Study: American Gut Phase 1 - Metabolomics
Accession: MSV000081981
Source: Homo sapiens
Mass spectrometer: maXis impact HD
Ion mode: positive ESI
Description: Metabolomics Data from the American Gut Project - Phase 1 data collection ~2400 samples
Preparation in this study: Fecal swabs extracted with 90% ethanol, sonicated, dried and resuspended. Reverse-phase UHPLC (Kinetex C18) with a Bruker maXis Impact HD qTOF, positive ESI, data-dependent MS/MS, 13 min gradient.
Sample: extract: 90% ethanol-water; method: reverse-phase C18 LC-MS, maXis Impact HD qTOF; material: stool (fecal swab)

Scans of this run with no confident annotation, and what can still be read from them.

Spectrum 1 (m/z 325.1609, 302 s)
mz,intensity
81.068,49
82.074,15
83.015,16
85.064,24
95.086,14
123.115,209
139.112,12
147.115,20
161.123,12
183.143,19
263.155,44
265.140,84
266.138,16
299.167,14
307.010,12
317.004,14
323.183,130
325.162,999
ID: Losses from the precursor: C2H4O2 to 265.140. Ion formula probably C15H26NaO6+. A better scan would help confirm this.

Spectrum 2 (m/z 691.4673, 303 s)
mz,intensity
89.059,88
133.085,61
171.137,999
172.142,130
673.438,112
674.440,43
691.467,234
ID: Tentatively CCCCCCCC(=O)OCCOCCOCCOCCOCCOCCOCCOCCOCCOCCOCCOCCO (C32H64O14, [M+NH4]+). What was isolated is the M+1 isotope of that ion.

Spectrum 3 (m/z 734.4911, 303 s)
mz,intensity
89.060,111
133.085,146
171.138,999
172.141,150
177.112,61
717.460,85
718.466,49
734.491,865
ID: [M+NH4]+ of C34H68O15, probably CCCCCCCC(=O)OCCOCCOCCOCCOCCOCCOCCOCCOCCOCCOCCOCCOCCO. Likely class: Fatty Acyls.
Possible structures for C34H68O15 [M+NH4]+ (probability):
  CCCCCCCC(=O)OCCOCCOCCOCCOCCOCCOCCOCCOCCOCCOCCOCCOCCO 74%
  CCCCC(CC)C(=O)OCCOCCOCCOCCOCCOCCOCCOCCOCCOCCOCCOCCOCCO 4%
  other 22%

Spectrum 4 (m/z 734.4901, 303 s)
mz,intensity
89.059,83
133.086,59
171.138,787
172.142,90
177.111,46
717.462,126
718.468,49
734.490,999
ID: Losses from the precursor: NH3 to 717.462. Main product ions: 717.462 C34H69O15+, 171.138 C10H19O2+, 133.086 C6H13O3+, 89.059 C4H9O2+. [M+NH4]+ of C34H68O15, probably CCCCCCCC(=O)OCCOCCOCCOCCOCCOCCOCCOCCOCCOCCOCCOCCOCCO. Likely class: Fatty Acyls.
Possible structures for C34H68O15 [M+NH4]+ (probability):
  CCCCCCCC(=O)OCCOCCOCCOCCOCCOCCOCCOCCOCCOCCOCCOCCOCCO 74%
  CCCCC(CC)C(=O)OCCOCCOCCOCCOCCOCCOCCOCCOCCOCCOCCOCCOCCO 4%
  other 22%

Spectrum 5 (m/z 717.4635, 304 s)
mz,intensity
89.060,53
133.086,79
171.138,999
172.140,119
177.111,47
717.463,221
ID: Fragments: 171.138 C10H19O2+, 133.086 C6H13O3+, 89.060 C4H9O2+. [M+H]+ of C34H68O15, probably CCCCCCCC(=O)OCCOCCOCCOCCOCCOCCOCCOCCOCCOCCOCCOCCOCCO. Likely class: Fatty Acyls.
Possible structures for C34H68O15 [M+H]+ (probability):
  CCCCCCCC(=O)OCCOCCOCCOCCOCCOCCOCCOCCOCCOCCOCCOCCOCCO 74%
  other 26%

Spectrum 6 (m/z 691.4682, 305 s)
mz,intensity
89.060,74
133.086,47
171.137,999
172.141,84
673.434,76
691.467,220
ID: Tentatively CCCCCCCC(=O)OCCOCCOCCOCCOCCOCCOCCOCCOCCOCCOCCOCCO (C32H64O14, [M+NH4]+). What was isolated is the M+1 isotope of that ion.

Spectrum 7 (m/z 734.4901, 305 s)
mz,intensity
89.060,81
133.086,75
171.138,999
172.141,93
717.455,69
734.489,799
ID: Fragment formulas: 171.138 C10H19O2+, 89.060 C4H9O2+. [M+NH4]+ of C34H68O15, probably CCCCCCCC(=O)OCCOCCOCCOCCOCCOCCOCCOCCOCCOCCOCCOCCOCCO. Likely class: Fatty Acyls.
Possible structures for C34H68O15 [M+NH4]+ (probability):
  CCCCCCCC(=O)OCCOCCOCCOCCOCCOCCOCCOCCOCCOCCOCCOCCOCCO 74%
  CCCCC(CC)C(=O)OCCOCCOCCOCCOCCOCCOCCOCCOCCOCCOCCOCCOCCO 4%
  other 22%

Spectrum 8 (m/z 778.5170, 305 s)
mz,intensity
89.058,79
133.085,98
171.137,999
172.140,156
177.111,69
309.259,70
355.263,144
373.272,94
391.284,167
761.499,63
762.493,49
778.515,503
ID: Peaks explained: 391.284 C24H39O4+, 373.272 C24H37O3+, 355.263 C24H35O2+, 309.259 C23H33+, 171.137 C10H19O2+, 133.085 C6H13O3+. Tentatively CCCCCCCC(=O)OCCOCCOCCOCCOCCOCCOCCOCCOCCOCCOCCOCCOCCOCCO (C36H72O16, [M+NH4]+). Likely class: Fatty Acyls.
Possible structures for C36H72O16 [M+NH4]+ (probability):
  CCCCCCCC(=O)OCCOCCOCCOCCOCCOCCOCCOCCOCCOCCOCCOCCOCCOCCO 68%
  CCCCC(CC)C(=O)OCCOCCOCCOCCOCCOCCOCCOCCOCCOCCOCCOCCOCCOCCO 4%
  other 28%

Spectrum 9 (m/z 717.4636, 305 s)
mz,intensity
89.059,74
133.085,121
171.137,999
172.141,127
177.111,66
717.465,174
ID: Fragments: 171.137 C10H19O2+, 133.085 C6H13O3+, 89.059 C4H9O2+. [M+H]+ of C34H68O15, probably CCCCCCCC(=O)OCCOCCOCCOCCOCCOCCOCCOCCOCCOCCOCCOCCOCCO. Likely class: Fatty Acyls.
Possible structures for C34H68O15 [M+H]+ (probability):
  CCCCCCCC(=O)OCCOCCOCCOCCOCCOCCOCCOCCOCCOCCOCCOCCOCCO 72%
  other 28%

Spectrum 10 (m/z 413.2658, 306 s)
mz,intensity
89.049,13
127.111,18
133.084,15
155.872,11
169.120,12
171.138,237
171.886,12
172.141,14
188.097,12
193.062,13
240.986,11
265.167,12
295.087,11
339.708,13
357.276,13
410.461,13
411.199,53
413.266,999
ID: Ion formula probably C24H38NaO4+.
Possible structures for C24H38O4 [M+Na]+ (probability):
  Diisooctyl phthalate, CC(C)CCCCCOC(=O)c1ccccc1C(=O)OCCCCCC(C)C 7%
  Dioctyl Phthalate, CCCCCCCCOC(=O)c1ccccc1C(=O)OCCCCCCCC 4%
  other 89%

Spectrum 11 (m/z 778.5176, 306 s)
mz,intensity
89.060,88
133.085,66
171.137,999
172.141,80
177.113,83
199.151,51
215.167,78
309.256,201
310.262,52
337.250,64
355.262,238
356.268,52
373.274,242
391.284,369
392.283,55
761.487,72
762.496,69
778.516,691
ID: Assigned ions: 391.284 C24H39O4+, 171.137 C10H19O2+. Tentatively CCCCCCCC(=O)OCCOCCOCCOCCOCCOCCOCCOCCOCCOCCOCCOCCOCCOCCO (C36H72O16, [M+NH4]+). Likely class: Fatty Acyls.
Possible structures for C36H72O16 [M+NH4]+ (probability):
  CCCCCCCC(=O)OCCOCCOCCOCCOCCOCCOCCOCCOCCOCCOCCOCCOCCOCCO 68%
  CCCCC(CC)C(=O)OCCOCCOCCOCCOCCOCCOCCOCCOCCOCCOCCOCCOCCOCCO 4%
  other 28%

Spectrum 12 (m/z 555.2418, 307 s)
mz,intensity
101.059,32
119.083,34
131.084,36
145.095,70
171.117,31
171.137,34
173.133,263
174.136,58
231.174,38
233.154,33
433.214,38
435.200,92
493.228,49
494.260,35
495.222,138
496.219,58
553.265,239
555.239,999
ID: Losses from the precursor: C2H4O2 to 495.222. Ion formula probably C25H40NaO12+. A better scan would help confirm this.

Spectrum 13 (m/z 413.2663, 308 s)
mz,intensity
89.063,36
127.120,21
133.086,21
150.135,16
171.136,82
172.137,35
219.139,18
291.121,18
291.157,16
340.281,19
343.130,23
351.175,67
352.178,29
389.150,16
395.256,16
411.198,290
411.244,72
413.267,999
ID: Ion formula probably C24H38NaO4+. A better scan would help confirm this.

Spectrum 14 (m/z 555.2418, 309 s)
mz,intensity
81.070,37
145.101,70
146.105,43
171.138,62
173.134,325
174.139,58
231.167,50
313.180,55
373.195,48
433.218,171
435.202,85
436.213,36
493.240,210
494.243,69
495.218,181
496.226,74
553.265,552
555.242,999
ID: Losses from the precursor: C2H4O2 to 495.218. Ion formula probably C25H40NaO12+. A better scan would help confirm this.

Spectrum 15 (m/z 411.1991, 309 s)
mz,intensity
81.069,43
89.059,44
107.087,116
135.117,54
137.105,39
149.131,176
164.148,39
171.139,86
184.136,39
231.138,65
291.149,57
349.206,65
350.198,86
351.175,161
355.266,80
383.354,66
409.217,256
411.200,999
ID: The ion is C19H32NaO8+. A better scan would help confirm this.
